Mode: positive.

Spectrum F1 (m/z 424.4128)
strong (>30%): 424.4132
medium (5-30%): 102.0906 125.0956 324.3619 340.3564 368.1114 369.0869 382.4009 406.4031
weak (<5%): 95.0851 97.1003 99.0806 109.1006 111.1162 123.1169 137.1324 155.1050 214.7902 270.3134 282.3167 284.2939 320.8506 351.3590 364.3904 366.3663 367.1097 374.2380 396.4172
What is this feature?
By mass alone: 137.1324 C10H17+, 123.1169 C9H15+, 111.1162 C8H15+, 109.1006 C8H13+, 99.0806 C6H11O+, 97.1003 C7H13+, 95.0851 C7H11+. tR 2842 s.

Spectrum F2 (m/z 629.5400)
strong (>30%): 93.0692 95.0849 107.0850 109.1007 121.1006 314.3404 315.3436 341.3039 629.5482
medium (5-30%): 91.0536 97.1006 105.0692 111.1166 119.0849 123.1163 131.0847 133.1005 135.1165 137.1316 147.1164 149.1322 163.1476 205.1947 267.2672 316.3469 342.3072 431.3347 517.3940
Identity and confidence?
By mass alone: 163.1476 C12H19+, 149.1322 C11H17+, 147.1164 C11H15+, 137.1316 C10H17+, 135.1165 C10H15+, 133.1005 C10H13+, 131.0847 C10H11+, 123.1163 C9H15+, 121.1006 C9H13+, 119.0849 C9H11+, 111.1166 C8H15+, 109.1007 C8H13+, 107.0850 C8H11+, 105.0692 C8H9+, 97.1006 C7H13+, 95.0849 C7H11+, 93.0692 C7H9+, 91.0536 C7H7+. Possible markers: 91.0536 (benzyl or tropylium). tR 2695 s.

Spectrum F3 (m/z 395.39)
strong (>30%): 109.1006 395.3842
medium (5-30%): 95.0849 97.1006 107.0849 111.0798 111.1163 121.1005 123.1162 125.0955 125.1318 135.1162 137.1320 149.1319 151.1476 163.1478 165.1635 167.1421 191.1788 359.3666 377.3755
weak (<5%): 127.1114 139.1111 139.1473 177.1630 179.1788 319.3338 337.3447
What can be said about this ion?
By mass alone: 165.1635 C12H21+, 163.1478 C12H19+, 151.1476 C11H19+, 149.1319 C11H17+, 139.1473 C10H19+, 137.1320 C10H17+, 135.1162 C10H15+, 127.1114 C8H15O+, 125.1318 C9H17+, 123.1162 C9H15+, 121.1005 C9H13+, 111.1163 C8H15+, 109.1006 C8H13+, 107.0849 C8H11+, 97.1006 C7H13+, 95.0849 C7H11+. tR 2755 s.

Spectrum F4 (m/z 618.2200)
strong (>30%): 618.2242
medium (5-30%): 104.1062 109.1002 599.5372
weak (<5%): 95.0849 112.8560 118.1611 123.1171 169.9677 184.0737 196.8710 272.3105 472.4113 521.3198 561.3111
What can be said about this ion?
By mass alone: 123.1171 C9H15+, 109.1002 C8H13+, 104.1062 C5H14NO+, 95.0849 C7H11+. Possible markers: 104.1062 (choline). tR 2820 s.

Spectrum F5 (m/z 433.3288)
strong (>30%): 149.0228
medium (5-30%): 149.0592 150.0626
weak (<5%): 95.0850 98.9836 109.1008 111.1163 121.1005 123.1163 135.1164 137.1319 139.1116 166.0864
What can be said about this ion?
No confident match or formula. tR 2718 s.

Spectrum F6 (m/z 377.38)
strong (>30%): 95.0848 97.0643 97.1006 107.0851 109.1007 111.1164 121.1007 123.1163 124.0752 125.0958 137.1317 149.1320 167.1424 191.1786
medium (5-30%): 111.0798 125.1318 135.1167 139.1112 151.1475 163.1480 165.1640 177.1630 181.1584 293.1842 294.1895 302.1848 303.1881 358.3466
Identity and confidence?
By mass alone: 165.1640 C12H21+, 163.1480 C12H19+, 151.1475 C11H19+, 149.1320 C11H17+, 137.1317 C10H17+, 135.1167 C10H15+, 125.1318 C9H17+, 125.0958 C8H13O+, 123.1163 C9H15+, 121.1007 C9H13+, 111.1164 C8H15+, 109.1007 C8H13+, 107.0851 C8H11+, 97.1006 C7H13+, 95.0848 C7H11+. tR 2762 s.

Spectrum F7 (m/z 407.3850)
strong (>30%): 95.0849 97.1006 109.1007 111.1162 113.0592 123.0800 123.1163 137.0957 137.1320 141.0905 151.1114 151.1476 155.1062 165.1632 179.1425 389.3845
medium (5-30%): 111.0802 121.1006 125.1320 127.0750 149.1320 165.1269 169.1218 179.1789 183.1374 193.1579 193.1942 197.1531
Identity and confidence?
By mass alone: 169.1218 C10H17O2+, 165.1632 C12H21+, 165.1269 C11H17O+, 155.1062 C9H15O2+, 151.1476 C11H19+, 151.1114 C10H15O+, 149.1320 C11H17+, 137.1320 C10H17+, 137.0957 C9H13O+, 127.0750 C7H11O2+, 125.1320 C9H17+, 123.1163 C9H15+, 121.1006 C9H13+, 111.1162 C8H15+, 111.0802 C7H11O+, 109.1007 C8H13+, 97.1006 C7H13+, 95.0849 C7H11+. tR 2746 s.

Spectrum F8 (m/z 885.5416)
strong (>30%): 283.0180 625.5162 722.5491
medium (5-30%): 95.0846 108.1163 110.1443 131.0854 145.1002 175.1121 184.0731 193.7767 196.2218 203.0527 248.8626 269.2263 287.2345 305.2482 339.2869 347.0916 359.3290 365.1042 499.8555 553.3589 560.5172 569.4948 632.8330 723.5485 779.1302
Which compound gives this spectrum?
By mass alone: 145.1002 C11H13+, 131.0854 C10H11+, 95.0846 C7H11+. tR 2830 s.

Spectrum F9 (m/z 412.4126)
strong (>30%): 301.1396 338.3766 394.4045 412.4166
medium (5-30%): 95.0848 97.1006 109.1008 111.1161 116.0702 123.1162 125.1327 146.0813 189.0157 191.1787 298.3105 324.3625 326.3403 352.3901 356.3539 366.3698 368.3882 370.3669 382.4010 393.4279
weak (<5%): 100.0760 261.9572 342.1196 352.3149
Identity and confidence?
By mass alone: 146.0813 C6H12NO3+, 125.1327 C9H17+, 123.1162 C9H15+, 116.0702 C5H10NO2+, 111.1161 C8H15+, 109.1008 C8H13+, 97.1006 C7H13+, 95.0848 C7H11+. tR 2786 s.

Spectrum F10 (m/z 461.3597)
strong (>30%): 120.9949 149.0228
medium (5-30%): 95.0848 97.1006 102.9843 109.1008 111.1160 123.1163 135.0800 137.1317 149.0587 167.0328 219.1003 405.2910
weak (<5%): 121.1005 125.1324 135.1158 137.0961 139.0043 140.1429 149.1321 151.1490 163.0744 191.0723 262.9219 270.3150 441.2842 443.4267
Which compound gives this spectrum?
By mass alone: 137.1317 C10H17+, 135.0800 C9H11O+, 123.1163 C9H15+, 111.1160 C8H15+, 109.1008 C8H13+, 97.1006 C7H13+, 95.0848 C7H11+. tR 2788 s.

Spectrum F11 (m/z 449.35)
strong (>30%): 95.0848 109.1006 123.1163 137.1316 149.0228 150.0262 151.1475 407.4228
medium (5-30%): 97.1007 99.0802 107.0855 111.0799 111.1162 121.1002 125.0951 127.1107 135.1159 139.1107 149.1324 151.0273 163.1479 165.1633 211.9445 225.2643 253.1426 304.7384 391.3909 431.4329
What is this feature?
By mass alone: 165.1633 C12H21+, 163.1479 C12H19+, 151.1475 C11H19+, 149.1324 C11H17+, 137.1316 C10H17+, 135.1159 C10H15+, 123.1163 C9H15+, 121.1002 C9H13+, 111.1162 C8H15+, 109.1006 C8H13+, 107.0855 C8H11+, 99.0802 C6H11O+, 97.1007 C7H13+, 95.0848 C7H11+. tR 2801 s.

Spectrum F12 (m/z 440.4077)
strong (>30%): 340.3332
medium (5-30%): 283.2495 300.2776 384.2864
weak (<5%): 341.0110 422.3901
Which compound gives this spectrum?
No annotation. tR 2733 s.

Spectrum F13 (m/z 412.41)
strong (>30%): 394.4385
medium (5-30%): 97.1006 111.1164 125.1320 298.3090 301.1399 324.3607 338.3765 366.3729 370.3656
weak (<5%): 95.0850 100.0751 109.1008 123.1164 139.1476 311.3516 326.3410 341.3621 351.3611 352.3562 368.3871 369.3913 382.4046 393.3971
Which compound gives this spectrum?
By mass alone: 125.1320 C9H17+, 111.1164 C8H15+, 97.1006 C7H13+. tR 2728 s.

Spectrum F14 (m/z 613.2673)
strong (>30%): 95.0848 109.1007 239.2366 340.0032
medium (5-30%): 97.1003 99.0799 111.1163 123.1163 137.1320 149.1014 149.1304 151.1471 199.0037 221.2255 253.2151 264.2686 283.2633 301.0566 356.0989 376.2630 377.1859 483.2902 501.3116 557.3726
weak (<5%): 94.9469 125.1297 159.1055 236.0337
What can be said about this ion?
By mass alone: 151.1471 C11H19+, 137.1320 C10H17+, 123.1163 C9H15+, 111.1163 C8H15+, 109.1007 C8H13+, 97.1003 C7H13+, 95.0848 C7H11+. tR 2790 s.

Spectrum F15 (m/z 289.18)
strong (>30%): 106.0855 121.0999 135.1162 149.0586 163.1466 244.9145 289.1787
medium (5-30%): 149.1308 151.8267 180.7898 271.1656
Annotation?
By mass alone: 163.1466 C12H19+, 135.1162 C10H15+, 121.0999 C9H13+. tR 2818 s.

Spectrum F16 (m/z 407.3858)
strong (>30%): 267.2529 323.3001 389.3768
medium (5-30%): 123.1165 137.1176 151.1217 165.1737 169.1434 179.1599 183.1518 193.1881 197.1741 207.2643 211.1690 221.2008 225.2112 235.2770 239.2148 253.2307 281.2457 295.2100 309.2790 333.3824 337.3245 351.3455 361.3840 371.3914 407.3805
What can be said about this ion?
By mass alone: 169.1434 C8H17N4+, 151.1217 C9H15N2+, 123.1165 C9H15+. tR 2804 s.

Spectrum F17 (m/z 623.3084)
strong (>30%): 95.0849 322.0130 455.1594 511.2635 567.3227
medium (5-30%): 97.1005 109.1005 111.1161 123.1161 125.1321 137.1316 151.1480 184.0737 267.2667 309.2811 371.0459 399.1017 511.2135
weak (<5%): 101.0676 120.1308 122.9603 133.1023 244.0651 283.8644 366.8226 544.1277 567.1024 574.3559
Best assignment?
By mass alone: 151.1480 C11H19+, 137.1316 C10H17+, 125.1321 C9H17+, 123.1161 C9H15+, 111.1161 C8H15+, 109.1005 C8H13+, 97.1005 C7H13+, 95.0849 C7H11+. tR 2810 s.

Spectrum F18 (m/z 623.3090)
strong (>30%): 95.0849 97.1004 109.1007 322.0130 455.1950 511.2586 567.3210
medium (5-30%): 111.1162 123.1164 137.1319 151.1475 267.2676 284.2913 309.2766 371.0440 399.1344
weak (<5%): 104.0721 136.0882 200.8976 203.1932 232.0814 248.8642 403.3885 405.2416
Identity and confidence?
By mass alone: 151.1475 C11H19+, 137.1319 C10H17+, 123.1164 C9H15+, 111.1162 C8H15+, 109.1007 C8H13+, 97.1004 C7H13+, 95.0849 C7H11+. tR 2751 s.

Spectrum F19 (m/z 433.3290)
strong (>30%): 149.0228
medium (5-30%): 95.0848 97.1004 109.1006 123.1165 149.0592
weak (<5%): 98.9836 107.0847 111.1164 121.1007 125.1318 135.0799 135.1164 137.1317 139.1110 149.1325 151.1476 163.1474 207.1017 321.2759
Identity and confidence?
By mass alone: 123.1165 C9H15+, 109.1006 C8H13+, 97.1004 C7H13+, 95.0848 C7H11+. tR 2787 s.

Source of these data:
Sample origin: Homo sapiens
MS platform: LTQ Orbitrap Velos
Study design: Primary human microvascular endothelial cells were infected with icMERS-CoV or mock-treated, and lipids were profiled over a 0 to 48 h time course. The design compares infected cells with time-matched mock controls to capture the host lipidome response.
Sample metadata: treatment: mock infection; time: 48 h; material: primary human microvascular endothelial cells; method: lipidomics, positive mode, HSS T3 column, LTQ Orbitrap Velos; extract: MPLEx chloroform phase (lipids)
Title: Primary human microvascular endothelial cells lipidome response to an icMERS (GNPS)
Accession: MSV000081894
